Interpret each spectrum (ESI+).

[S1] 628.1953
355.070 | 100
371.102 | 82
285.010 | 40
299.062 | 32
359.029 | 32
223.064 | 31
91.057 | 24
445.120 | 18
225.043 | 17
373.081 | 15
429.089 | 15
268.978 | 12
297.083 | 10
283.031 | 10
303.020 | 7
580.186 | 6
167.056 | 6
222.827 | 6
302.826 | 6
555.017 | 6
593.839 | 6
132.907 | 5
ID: Likely siloxane background ion. Estimated probability 0.95. RT = 16.0 min

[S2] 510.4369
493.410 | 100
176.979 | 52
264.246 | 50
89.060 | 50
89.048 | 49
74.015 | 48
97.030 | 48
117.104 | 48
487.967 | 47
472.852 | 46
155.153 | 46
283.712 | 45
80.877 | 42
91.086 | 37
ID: Composition C27H60NO7+; not identified further. This scan alone may not settle the call. Some main peaks are unassigned, so the spectrum may be mixed. RT = 16.1 min

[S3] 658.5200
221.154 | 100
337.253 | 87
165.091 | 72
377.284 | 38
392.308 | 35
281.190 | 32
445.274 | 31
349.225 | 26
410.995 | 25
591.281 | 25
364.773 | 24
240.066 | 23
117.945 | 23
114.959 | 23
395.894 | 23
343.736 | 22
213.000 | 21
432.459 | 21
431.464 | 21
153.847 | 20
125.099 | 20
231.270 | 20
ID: Fragments with one fitting formula: 165.091 C10H13O2+. Candidate ion formulas, none certain: C44H68NO3+ 0.43. RT = 16.2 min

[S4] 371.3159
147.065 | 100 <C6H11O4+>
129.055 | 71 <C6H9O3+>
101.060 | 52 <C5H9O2+>
111.044 | 35 <C6H7O2+>
223.251 | 14
176.219 | 14
174.858 | 12
320.900 | 12
63.981 | 12
368.032 | 11
ID: [M+H]+ of C22H42O4; best candidate, uncertain: Di(2-ethylhexyl) adipate, CCCCC(CC)COC(=O)CCCCC(=O)OCC(CC)CCCC. Likely class: Fatty Acyls. Estimated probability 0.69. RT = 16.3 min.
Chance of each structure for C22H42O4 [M+H]+: Di(2-ethylhexyl) adipate, CCCCC(CC)COC(=O)CCCCC(=O)OCC(CC)CCCC 0.69; bis(2,2,4-trimethylpentyl) hexanedioate, CC(C)CC(C)(C)COC(=O)CCCCC(=O)OCC(C)(C)CC(C)C 0.05; Dioctyl adipate, CCCCCCCCOC(=O)CCCCC(=O)OCCCCCCCC 0.04; none of these 0.22

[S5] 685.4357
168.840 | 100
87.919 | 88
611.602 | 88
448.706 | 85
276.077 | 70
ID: Tentative composition C42H63NaO4P+. Another ion of the same compound would help confirm this. Some main peaks are unassigned, so the spectrum may be mixed. RT = 16.4 min

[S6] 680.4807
663.454 | 100 <C42H64O4P+>
495.266 | 60 <C30H40O4P+>
327.078 | 46 <C18H16O4P+>
607.391 | 46 <C38H56O4P+>
551.329 | 44 <C34H48O4P+>
383.141 | 25 <C22H24O4P+>
439.203 | 15 <C26H32O4P+>
ID: Tentative composition C42H67NO4P+. Estimated probability 0.50. RT = 16.4 min.
Chance of each structure for C42H63O4P [M+NH4]+: Tris(2,4-di-tert-butylphenyl)phosphate, CC(C)(C)c1ccc(OP(=O)(Oc2ccc(C(C)(C)C)cc2C(C)(C)C)Oc2ccc(C(C)(C)C)cc2C(C)(C)C)c(C(C)(C)C)c1 0.19; tris[4-(2,4,4-trimethylpentan-2-yl)phenyl] phosphate, CC(C)(C)CC(C)(C)c1ccc(OP(=O)(Oc2ccc(C(C)(C)CC(C)(C)C)cc2)Oc2ccc(C(C)(C)CC(C)(C)C)cc2)cc1 0.04; tris(3,5-ditert-butylphenyl) phosphate, CC(C)(C)c1cc(OP(=O)(Oc2cc(C(C)(C)C)cc(C(C)(C)C)c2)Oc2cc(C(C)(C)C)cc(C(C)(C)C)c2)cc(C(C)(C)C)c1 0.03; none of these 0.74

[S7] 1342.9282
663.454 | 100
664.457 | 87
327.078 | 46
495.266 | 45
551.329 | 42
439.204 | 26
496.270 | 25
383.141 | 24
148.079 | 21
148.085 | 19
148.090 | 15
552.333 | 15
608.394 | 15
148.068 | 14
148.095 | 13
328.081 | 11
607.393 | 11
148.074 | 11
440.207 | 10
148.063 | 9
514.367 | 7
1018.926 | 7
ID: Tentative composition C84H130NO8P2+. Another ion of the same compound would help confirm this. Some main peaks are unassigned, so the spectrum may be mixed. RT = 16.4 min

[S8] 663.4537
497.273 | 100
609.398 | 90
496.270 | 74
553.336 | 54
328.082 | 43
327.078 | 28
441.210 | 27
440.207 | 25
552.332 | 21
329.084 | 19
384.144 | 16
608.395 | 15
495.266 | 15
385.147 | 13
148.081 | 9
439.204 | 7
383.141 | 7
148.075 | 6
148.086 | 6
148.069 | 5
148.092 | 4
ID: Likely formula C42H63O4P ([M+H]+, ion C42H64O4P+). Some main peaks are unassigned, so the spectrum may be mixed. RT = 16.5 min

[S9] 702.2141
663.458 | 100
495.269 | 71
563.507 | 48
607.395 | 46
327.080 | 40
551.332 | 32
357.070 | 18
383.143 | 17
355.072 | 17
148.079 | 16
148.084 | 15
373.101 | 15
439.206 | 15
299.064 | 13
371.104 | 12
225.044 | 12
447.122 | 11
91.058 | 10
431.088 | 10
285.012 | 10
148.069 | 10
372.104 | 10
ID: Likely siloxane background ion. This scan alone may not settle the call. Estimated probability 0.93. RT = 16.5 min

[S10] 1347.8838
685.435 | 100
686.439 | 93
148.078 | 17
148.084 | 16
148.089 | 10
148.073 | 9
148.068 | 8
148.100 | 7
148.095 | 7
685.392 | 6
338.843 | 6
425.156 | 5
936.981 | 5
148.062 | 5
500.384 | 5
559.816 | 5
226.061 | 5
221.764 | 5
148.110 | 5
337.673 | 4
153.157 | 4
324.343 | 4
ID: Tentative composition C84H126NaO8P2+. Another ion of the same compound would help confirm this. Some main peaks are unassigned, so the spectrum may be mixed. RT = 16.5 min

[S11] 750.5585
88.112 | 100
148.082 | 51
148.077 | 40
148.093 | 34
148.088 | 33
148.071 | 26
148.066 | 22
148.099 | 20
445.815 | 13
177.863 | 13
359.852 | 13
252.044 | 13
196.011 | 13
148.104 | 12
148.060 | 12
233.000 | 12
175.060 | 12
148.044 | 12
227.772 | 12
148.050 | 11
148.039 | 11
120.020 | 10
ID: Fragments with one fitting formula: 88.112 C5H14N+. RT = 16.5 min

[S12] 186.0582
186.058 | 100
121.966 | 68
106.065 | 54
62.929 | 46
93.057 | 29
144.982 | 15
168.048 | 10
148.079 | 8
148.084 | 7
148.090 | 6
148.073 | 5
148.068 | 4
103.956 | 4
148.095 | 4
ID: Likely metal adduct ion. Estimated probability 0.51. RT = 16.6 min

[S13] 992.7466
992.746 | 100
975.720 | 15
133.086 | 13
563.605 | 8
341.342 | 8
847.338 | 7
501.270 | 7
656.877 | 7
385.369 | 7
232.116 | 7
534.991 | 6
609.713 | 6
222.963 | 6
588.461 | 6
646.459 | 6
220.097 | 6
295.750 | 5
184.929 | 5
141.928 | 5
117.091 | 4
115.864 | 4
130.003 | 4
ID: Neutral losses: NH3 to 975.720. Fragments with one fitting formula: 133.086 C6H13O3+, 117.091 C6H13O2+. RT = 16.8 min

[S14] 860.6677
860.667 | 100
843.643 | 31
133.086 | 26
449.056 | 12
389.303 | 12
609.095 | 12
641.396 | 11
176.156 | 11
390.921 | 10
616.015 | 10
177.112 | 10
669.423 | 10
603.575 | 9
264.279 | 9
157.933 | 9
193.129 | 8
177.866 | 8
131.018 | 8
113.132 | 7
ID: Fragments with one fitting formula: 133.086 C6H13O3+, 113.132 C8H17+. RT = 16.9 min

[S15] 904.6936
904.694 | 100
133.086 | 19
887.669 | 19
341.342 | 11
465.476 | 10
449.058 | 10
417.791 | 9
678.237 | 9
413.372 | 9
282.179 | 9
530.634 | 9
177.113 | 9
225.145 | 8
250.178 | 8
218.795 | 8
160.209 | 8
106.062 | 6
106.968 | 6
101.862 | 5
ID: Tentative composition C46H98NO15+. This spectrum alone may not be enough to confirm it. RT = 16.9 min

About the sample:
Species: Escherichia coli
Mass spectrometer: Orbitrap Fusion Lumos
Preparation in this study: Culture extracted with methanol-water (4:1); reverse phase C18 LC-MS/MS, positive electrospray, Orbitrap Fusion Lumos.
Sample metadata: treatment: taurocholic acid and glycocholic acid; method: C18 reverse phase, positive ESI, Orbitrap Fusion Lumos; bile acid set: conjugated (TG); strain: BL21(DE3); extract: methanol-water (4:1); material: bacterial culture; genotype: expressing Bifidobacterium bile salt hydrolase
Dataset: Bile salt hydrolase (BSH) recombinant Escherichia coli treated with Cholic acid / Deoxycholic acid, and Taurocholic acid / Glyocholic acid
